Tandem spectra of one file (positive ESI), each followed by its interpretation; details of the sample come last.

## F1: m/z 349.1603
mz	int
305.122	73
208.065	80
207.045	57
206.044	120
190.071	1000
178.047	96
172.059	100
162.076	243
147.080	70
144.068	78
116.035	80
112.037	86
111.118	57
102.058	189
By mass alone: 116.035 C4H6NO3+, 111.118 C8H15+. No formula scored well. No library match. Retention 2.4 min.

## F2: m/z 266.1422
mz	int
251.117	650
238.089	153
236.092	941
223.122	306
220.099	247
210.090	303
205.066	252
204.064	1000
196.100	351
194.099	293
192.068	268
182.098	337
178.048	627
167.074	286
No formula scored well. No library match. Retention 2.7 min.

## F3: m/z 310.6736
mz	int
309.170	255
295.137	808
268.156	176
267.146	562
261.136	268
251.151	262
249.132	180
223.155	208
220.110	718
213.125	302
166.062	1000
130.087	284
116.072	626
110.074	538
No formula scored well. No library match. Retention 2.8 min.

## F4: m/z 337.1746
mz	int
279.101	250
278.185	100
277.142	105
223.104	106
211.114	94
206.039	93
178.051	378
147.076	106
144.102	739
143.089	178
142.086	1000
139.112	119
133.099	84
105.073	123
Ion C17H25N2O5+, likely [M+H]+ of C17H24N2O5; structure open. This scan alone may not settle the call. (p = 0.70). Retention 3.0 min.
Assigned peaks: 139.112 C9H15O+; 142.086 C7H12NO2+; 144.102 C7H14NO2+; 178.051 C9H8NO3+

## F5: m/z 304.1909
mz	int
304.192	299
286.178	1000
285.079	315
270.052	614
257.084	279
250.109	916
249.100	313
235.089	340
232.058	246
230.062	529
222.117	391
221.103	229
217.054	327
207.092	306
Best ion formula, uncertain: C18H26NO3+. This scan alone may not settle the call. Much of the strong signal is not assigned to this ion. Retention 3.3 min.

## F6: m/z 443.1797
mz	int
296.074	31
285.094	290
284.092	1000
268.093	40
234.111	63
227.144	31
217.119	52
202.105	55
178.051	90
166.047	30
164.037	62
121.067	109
Best ion formula, uncertain: C23H27N2O7+. This scan alone may not settle the call. (p = 0.69). Retention 3.6 min.
Assigned peaks: 178.051 C9H8NO3+; 217.119 C9H17N2O4+; 284.092 C16H14NO4+

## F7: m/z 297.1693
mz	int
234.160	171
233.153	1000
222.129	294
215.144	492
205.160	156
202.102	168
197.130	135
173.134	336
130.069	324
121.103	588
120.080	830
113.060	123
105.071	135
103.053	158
By mass alone: 173.134 C13H17+, 113.060 C6H9O2+, 105.071 C8H9+. No formula scored well. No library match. Retention 3.8 min.

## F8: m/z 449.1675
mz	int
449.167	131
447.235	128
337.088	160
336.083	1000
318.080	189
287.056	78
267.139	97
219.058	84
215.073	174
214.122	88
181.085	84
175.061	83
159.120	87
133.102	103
By mass alone: 133.102 C10H13+. No formula scored well. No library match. Retention 4.0 min.

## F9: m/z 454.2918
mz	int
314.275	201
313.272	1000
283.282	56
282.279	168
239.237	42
A weak lead: LPE 16:0, C21H44NO7P, [M+H]+. Retention 6.0 min.

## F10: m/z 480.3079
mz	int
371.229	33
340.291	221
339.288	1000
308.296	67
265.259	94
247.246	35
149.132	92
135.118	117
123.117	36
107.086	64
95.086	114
Ion formula C23H47NO7P+; adduct and structure open. This scan alone may not settle the call. Retention 6.0 min.

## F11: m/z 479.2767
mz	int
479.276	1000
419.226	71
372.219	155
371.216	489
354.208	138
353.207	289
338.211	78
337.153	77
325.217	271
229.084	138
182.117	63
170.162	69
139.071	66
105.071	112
No formula scored well. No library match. Retention 6.9 min.

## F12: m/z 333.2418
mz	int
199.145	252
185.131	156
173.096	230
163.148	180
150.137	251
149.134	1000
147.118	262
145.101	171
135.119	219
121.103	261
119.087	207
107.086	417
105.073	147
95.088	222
Ion C21H33O3+, likely [M+H]+ of C21H32O3; structure open. This scan alone may not settle the call. (p = 0.76). Retention 7.0 min.
Chance of each structure for C21H32O3 [M+H]+: Demethylincisterol A3, CC(C)C(C)C=CC(C)C1CCC2C3=CC(=O)OC3(O)CCC21C: 0.22; Camphosterol A, CC(C=CC(C)C1CCC2C3=CC(=O)OC3CCC21C)C(C)CO: 0.04; other: 0.74
Assigned peaks: 107.086 C8H11+; 121.103 C9H13+; 145.101 C11H13+; 147.118 C11H15+; 149.134 C11H17+; 173.096 C12H13O+

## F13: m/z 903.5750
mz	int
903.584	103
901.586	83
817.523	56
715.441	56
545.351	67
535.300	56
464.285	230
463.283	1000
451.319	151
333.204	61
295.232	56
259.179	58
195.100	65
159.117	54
Best ion formula, uncertain: C56H80NaO8+. This ion alone may not settle the call. (p = 0.72). Retention 7.8 min.
Assigned peaks: 195.100 C9H16NaO3+; 333.204 C18H30NaO4+; 451.319 C28H44NaO3+; 463.283 C28H40NaO4+; 545.351 C32H49O7+; 903.584 C56H80NaO8+ (precursor)

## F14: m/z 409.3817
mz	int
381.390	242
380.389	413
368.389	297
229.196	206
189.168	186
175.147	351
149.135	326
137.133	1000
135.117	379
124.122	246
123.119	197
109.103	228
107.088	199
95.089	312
Ion formula C30H49+; adduct and structure open. Retention 9.4 min.

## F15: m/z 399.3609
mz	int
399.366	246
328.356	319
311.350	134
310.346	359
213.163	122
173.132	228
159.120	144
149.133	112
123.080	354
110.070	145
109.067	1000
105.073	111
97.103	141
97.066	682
Ion formula C28H47O+; adduct and structure open. Much of the strong signal is not assigned to this ion. Retention 9.6 min.

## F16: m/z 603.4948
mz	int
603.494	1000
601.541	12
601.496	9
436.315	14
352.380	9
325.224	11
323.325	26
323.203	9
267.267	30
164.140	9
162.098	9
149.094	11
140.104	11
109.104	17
By mass alone: 164.140 C6H18N3O2+. No formula scored well. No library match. Retention 10.1 min.

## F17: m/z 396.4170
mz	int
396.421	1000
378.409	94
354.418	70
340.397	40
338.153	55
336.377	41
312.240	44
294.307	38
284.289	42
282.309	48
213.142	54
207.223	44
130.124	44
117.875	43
Best ion formula, uncertain: C26H54NO+. This scan alone may not settle the call. Retention 10.2 min.

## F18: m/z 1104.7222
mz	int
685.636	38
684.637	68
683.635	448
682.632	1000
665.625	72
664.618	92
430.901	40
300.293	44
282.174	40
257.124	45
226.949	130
Best ion formula, uncertain: C54H107NO19P+. This scan alone may not settle the call. (p = 0.73). Retention 12.3 min.
Chance of each structure for C54H106NO19P [M+H]+: MIPC-D (C24), CCCCCCCCCCCCCCCCCCCCCC(O)C(O)C(=O)NC(COP(=O)(O)OC1C(O)C(O)C(O)C(O)C1OC1OC(CO)C(O)C(O)C1O)C(O)C(O)CCCCCCCCCCCCCC: 0.24; other: 0.76
Assigned peaks: 257.124 C9H21O8+; 300.293 C18H38NO2+; 682.632 C42H85NO3P+

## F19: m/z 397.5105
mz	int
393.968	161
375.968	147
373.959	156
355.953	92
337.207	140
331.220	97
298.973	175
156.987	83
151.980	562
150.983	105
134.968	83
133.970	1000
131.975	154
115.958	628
Likely inorganic or metal-containing ion. (p = 0.65). Retention 12.9 min.

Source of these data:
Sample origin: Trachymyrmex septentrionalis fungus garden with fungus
MS platform: maXis
This injection: method: C18 reverse phase, ESI positive, maXis Q-TOF; material: fungus garden; strain: JKS1884; extract: dichloromethane-methanol 2:1
Dataset: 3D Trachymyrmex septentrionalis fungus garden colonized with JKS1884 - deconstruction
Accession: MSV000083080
